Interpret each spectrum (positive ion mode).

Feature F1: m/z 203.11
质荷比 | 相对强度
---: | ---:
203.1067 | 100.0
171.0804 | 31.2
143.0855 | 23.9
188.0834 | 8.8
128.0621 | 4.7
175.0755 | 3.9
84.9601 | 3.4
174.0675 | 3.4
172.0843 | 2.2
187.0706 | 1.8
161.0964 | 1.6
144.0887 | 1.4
No confident formula. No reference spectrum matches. RT 4.4 min.

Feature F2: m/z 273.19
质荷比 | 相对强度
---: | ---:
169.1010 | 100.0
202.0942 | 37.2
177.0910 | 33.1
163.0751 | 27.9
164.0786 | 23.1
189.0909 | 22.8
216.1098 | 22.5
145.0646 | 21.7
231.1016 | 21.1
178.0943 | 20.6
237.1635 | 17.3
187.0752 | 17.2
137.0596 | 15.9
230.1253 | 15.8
No confident formula. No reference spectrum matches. RT 4.4 min.

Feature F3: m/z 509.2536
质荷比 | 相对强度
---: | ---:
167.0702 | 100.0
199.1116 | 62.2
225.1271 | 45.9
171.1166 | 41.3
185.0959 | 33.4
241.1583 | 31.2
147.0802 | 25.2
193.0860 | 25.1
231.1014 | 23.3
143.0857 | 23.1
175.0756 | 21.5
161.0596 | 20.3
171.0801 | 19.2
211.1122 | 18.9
Fragments with one fitting formula: 171.1166 C13H15+, 143.0857 C11H11+. No confident formula. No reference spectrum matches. RT 4.4 min.

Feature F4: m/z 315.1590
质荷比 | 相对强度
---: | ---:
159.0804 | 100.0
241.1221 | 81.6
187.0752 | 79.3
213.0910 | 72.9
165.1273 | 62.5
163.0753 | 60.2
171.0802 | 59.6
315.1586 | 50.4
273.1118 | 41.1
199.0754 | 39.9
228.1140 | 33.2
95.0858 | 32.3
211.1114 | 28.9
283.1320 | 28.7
Probably not a sample metabolite as such: calcium adduct ion, CaC16H28O2Na+. RT 4.4 min.

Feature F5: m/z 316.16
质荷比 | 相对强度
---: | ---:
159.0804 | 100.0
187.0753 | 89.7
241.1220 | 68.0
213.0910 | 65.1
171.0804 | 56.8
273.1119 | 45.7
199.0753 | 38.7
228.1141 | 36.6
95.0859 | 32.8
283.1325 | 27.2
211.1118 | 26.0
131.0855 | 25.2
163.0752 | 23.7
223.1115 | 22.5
Probably not a sample metabolite as such: calcium adduct ion, CaC12H28N4OS+. RT 4.4 min.

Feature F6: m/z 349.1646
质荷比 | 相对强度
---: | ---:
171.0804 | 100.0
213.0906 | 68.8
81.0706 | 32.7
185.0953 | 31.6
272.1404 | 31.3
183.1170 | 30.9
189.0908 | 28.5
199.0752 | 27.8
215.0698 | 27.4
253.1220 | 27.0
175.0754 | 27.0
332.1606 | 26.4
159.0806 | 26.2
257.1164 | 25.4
Fragments with one fitting formula: 171.0804 C12H11O+. No confident formula. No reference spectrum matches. RT 4.4 min.

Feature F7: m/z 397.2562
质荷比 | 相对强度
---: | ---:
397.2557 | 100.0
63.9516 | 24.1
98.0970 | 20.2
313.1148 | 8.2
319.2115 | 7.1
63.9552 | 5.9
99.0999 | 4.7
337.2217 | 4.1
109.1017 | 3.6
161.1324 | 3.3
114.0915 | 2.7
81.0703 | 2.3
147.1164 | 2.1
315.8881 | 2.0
Fragments with one fitting formula: 161.1324 C12H17+, 114.0915 C6H12NO+, 109.1017 C8H13+, 98.0970 C6H12N+, 81.0703 C6H9+. No confident formula. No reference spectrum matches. RT 4.4 min.

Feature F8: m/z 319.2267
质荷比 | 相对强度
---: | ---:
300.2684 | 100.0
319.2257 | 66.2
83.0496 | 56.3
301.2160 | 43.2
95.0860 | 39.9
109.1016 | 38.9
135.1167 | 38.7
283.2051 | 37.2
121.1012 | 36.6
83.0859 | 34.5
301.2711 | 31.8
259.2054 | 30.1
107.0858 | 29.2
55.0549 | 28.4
Fragments with one fitting formula: 135.1167 C10H15+, 121.1012 C9H13+, 109.1016 C8H13+, 107.0858 C8H11+, 95.0860 C7H11+, 83.0859 C6H11+, 83.0496 C5H7O+. No confident formula. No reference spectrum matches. RT 4.5 min.

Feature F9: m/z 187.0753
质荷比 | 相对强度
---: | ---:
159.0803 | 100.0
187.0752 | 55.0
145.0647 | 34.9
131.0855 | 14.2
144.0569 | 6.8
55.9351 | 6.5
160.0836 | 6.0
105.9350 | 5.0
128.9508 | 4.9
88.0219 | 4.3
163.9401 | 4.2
Fragments with one fitting formula: 159.0803 C11H11O+, 145.0647 C10H9O+, 131.0855 C10H11+. No confident formula. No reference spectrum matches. RT 4.5 min.

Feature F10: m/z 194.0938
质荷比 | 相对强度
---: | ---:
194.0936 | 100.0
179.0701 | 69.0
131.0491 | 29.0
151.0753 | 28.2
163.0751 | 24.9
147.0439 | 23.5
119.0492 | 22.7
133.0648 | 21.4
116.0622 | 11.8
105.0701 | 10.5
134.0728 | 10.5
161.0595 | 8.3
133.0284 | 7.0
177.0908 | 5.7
Probably not a sample metabolite as such: calcium adduct ion, CaC5H18N2O3+. RT 4.5 min.

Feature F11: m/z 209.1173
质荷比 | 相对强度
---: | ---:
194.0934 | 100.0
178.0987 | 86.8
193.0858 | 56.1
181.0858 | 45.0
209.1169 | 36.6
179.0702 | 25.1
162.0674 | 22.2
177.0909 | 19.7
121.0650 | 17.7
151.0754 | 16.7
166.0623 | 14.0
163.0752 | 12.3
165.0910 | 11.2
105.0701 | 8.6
Fragments with one fitting formula: 121.0650 C8H9O+, 105.0701 C8H9+. No confident formula. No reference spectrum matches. RT 4.5 min.

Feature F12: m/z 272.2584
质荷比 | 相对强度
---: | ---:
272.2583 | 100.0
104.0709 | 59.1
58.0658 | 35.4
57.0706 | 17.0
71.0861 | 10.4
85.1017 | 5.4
Fragments with one fitting formula: 104.0709 C4H10NO2+, 85.1017 C6H13+, 71.0861 C5H11+. No confident formula. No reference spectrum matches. RT 4.5 min.

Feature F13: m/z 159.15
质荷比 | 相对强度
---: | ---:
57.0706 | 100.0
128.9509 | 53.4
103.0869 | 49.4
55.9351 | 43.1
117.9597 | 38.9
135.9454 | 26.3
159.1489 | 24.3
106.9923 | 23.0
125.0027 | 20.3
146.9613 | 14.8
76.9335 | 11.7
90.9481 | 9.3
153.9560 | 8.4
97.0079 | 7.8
Fragments with one fitting formula: 103.0869 C4H11N2O+. No confident formula. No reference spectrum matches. RT 4.5 min.

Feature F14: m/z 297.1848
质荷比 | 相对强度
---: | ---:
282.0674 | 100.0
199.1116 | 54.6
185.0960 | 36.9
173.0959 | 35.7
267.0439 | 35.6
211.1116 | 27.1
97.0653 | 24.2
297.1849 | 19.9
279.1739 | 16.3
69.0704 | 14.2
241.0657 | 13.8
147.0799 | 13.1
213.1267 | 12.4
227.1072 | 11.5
Fragments with one fitting formula: 173.0959 C12H13O+, 97.0653 C6H9O+, 69.0704 C5H9+. No confident formula. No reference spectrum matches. RT 4.5 min.

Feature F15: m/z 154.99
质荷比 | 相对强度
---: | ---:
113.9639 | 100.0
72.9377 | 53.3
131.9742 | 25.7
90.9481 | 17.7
Reads as inorganic or metal-containing ion. RT 4.5 min.

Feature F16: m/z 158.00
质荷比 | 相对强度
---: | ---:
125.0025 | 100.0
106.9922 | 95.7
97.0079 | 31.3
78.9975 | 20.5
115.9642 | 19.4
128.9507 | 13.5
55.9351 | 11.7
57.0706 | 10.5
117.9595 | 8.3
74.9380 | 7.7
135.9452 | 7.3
Reads as inorganic or metal-containing ion. A better scan would help confirm this. RT 4.5 min.

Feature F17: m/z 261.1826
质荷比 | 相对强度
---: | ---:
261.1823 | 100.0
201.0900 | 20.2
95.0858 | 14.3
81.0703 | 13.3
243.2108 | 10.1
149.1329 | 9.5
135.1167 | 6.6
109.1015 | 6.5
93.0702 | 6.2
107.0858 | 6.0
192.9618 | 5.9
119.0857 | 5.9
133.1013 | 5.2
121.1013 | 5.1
Fragments with one fitting formula: 149.1329 C11H17+, 135.1167 C10H15+, 121.1013 C9H13+, 109.1015 C8H13+, 107.0858 C8H11+, 95.0858 C7H11+, 93.0702 C7H9+, 81.0703 C6H9+. No confident formula. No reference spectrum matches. RT 4.6 min.

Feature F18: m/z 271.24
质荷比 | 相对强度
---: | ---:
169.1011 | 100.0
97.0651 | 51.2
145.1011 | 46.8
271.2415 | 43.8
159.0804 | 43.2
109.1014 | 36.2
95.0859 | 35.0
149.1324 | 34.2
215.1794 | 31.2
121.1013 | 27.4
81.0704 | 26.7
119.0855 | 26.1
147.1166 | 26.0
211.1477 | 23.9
Fragments with one fitting formula: 149.1324 C11H17+, 147.1166 C11H15+, 145.1011 C11H13+, 121.1013 C9H13+, 109.1014 C8H13+, 97.0651 C6H9O+, 95.0859 C7H11+, 81.0704 C6H9+. No confident formula. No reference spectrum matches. RT 4.6 min.

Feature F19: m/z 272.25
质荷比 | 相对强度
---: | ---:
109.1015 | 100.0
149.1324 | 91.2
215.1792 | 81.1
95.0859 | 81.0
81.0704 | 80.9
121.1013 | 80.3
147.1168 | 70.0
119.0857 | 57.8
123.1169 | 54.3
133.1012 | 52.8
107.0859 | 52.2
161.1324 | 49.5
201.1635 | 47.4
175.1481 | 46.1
No confident formula. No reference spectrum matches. RT 4.6 min.

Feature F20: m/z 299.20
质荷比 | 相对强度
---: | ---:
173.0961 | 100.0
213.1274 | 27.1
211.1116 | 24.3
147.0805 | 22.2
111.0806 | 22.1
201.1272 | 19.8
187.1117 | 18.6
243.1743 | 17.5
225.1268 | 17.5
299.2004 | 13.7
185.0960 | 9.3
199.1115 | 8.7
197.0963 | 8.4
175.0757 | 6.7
Fragments with one fitting formula: 173.0961 C12H13O+, 111.0806 C7H11O+. No confident formula. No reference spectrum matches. RT 4.6 min.

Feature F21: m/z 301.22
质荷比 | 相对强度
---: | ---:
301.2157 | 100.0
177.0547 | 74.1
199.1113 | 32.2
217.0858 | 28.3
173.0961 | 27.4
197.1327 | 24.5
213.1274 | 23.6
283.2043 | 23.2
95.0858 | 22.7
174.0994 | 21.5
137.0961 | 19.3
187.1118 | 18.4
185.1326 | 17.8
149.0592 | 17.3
Fragments with one fitting formula: 95.0858 C7H11+. No confident formula. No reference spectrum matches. RT 4.6 min.

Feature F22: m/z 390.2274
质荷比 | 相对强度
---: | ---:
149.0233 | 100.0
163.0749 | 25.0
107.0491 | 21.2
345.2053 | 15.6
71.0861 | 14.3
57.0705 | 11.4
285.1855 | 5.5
Fragments with one fitting formula: 149.0233 C8H5O3+, 107.0491 C7H7O+, 71.0861 C5H11+, 57.0705 C4H9+. Possible markers: 149.0233 (phthalate). No confident formula. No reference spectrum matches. RT 4.6 min.

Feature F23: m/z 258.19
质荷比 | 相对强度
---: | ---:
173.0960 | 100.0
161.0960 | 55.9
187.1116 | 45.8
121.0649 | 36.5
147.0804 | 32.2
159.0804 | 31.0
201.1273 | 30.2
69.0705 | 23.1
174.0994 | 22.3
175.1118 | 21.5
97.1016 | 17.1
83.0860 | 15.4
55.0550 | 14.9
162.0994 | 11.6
Fragments with one fitting formula: 97.1016 C7H13+, 83.0860 C6H11+, 69.0705 C5H9+. No confident formula. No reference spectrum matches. RT 4.6 min.

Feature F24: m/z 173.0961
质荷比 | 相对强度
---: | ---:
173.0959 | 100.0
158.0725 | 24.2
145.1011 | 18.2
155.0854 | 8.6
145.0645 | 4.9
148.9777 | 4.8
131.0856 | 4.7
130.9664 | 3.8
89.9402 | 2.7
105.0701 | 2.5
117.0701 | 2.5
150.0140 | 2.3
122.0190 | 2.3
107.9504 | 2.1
Fragments with one fitting formula: 155.0854 C12H11+, 145.1011 C11H13+, 131.0856 C10H11+, 117.0701 C9H9+, 105.0701 C8H9+. No confident formula. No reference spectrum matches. RT 4.6 min.

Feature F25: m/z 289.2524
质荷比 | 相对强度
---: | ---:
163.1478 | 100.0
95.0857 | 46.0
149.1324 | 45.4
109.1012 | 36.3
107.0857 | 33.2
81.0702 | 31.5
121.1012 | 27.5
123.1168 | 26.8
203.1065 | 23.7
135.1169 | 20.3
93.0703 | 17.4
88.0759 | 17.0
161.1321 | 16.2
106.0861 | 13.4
Fragments with one fitting formula: 149.1324 C11H17+, 135.1169 C10H15+, 123.1168 C9H15+, 121.1012 C9H13+, 109.1012 C8H13+, 107.0857 C8H11+, 95.0857 C7H11+, 93.0703 C7H9+, 88.0759 C4H10NO+, 81.0702 C6H9+. No confident formula. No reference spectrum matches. RT 4.6 min.

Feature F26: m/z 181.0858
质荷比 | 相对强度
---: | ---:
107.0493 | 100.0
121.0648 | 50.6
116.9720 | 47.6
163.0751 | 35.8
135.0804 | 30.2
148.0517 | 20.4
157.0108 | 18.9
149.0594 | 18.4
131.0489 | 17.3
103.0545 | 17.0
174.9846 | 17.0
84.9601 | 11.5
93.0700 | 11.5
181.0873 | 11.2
Fragments with one fitting formula: 135.0804 C9H11O+, 121.0648 C8H9O+, 107.0493 C7H7O+, 103.0545 C8H7+, 93.0700 C7H9+. No confident formula. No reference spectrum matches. RT 4.6 min.

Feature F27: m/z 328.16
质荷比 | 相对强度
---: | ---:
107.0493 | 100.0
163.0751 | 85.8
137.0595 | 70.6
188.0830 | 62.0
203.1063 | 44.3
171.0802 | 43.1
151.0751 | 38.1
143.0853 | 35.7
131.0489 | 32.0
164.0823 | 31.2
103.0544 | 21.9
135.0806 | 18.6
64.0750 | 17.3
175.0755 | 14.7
Fragments with one fitting formula: 107.0493 C7H7O+, 103.0544 C8H7+. No confident formula. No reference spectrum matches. RT 4.7 min.

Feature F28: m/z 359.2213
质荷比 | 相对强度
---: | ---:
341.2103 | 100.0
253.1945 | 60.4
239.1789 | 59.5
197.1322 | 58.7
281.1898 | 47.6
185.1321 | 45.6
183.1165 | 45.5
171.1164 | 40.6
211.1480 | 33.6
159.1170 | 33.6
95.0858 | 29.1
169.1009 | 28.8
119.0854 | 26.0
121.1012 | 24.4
Fragments with one fitting formula: 169.1009 C13H13+, 159.1170 C12H15+, 121.1012 C9H13+, 119.0854 C9H11+, 95.0858 C7H11+. No confident formula. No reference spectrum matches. RT 4.7 min.

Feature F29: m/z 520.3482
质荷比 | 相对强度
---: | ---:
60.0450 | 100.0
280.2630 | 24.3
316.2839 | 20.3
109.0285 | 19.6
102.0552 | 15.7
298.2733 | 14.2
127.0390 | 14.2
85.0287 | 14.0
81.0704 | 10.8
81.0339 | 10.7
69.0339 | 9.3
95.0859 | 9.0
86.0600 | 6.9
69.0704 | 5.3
Fragments with one fitting formula: 127.0390 C6H7O3+, 109.0285 C6H5O2+, 102.0552 C4H8NO2+, 95.0859 C7H11+, 86.0600 C4H8NO+, 85.0287 C4H5O2+, 81.0704 C6H9+, 81.0339 C5H5O+, 69.0704 C5H9+, 69.0339 C4H5O+. No confident formula. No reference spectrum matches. RT 4.7 min.

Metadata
Organism or sample type: Euphorbiaceae
MS platform: Q-Exactive Plus
Preparation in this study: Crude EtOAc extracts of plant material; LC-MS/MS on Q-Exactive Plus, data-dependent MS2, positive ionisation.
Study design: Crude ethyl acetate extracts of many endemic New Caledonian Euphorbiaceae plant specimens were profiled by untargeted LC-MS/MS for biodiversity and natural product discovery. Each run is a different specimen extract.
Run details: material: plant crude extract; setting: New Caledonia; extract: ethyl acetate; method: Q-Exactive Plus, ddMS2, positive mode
Dataset: New Caledonian Euphorbiaceae part2
